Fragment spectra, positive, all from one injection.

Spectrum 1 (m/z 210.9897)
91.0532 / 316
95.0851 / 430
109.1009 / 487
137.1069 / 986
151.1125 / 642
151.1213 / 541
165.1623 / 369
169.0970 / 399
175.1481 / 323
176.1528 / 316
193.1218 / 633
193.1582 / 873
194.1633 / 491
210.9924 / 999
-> Formula: undetermined. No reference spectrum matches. Retention time: 21.1 min.

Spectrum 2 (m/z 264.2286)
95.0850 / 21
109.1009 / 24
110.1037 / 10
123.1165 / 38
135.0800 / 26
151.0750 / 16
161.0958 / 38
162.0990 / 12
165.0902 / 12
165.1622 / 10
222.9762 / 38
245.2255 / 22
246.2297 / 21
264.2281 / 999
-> Formula: undetermined. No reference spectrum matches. Retention time: 21.0 min.

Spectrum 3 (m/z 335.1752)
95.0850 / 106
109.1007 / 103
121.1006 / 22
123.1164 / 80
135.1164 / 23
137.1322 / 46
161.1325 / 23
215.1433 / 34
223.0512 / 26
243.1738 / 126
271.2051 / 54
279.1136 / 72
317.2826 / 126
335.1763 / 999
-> Neutral losses: C4H8 to 279.1136. Low-mass fragments fit 161.1325 C12H17+, 137.1322 C10H17+, 135.1164 C10H15+, 123.1164 C9H15+, 121.1006 C9H13+, 109.1007 C8H13+, 95.0850 C7H11+. Formula: undetermined. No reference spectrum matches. Retention time: 21.0 min.

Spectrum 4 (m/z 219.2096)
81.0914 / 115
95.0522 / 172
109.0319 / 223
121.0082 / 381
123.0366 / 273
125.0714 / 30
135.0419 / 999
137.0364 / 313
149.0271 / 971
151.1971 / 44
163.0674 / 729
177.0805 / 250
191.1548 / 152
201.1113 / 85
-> The ion is C16H27+. A better scan would help confirm this. Some main peaks are unassigned, so the spectrum may be mixed. Retention time: 21.0 min.

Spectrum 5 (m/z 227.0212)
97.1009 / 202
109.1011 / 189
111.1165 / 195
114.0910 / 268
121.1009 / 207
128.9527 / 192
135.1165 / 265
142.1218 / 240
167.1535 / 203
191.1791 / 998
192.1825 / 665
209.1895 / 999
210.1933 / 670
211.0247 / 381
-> Formula: undetermined. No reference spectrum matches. Retention time: 21.0 min.

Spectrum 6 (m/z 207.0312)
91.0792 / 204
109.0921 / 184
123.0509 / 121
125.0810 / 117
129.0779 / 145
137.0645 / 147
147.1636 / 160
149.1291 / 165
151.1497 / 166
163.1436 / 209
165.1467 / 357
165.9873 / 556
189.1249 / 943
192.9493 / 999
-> Formula: undetermined. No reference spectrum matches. Retention time: 21.0 min.

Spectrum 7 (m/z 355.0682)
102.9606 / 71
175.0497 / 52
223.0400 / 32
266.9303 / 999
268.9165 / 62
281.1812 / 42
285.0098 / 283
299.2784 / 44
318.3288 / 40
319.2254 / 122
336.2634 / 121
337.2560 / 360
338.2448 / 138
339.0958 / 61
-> Reads as siloxane background ion. A better scan would help confirm this. Confidence 0.93. Retention time: 21.6 min.

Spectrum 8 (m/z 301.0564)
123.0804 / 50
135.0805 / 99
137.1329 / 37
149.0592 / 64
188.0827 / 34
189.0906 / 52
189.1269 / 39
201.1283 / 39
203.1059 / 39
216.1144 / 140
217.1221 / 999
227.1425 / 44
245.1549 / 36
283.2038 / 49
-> Low-mass fragments fit 123.0804 C8H11O+. Formula: undetermined. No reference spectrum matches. Retention time: 21.2 min.

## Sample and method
Organism: Homo sapiens
Instrument: LTQ Orbitrap Velos
Material: Calu-3 2B4 cells
Method: lipidomics, positive mode
Treatment: mock infection
Time: 24 hours
Dataset: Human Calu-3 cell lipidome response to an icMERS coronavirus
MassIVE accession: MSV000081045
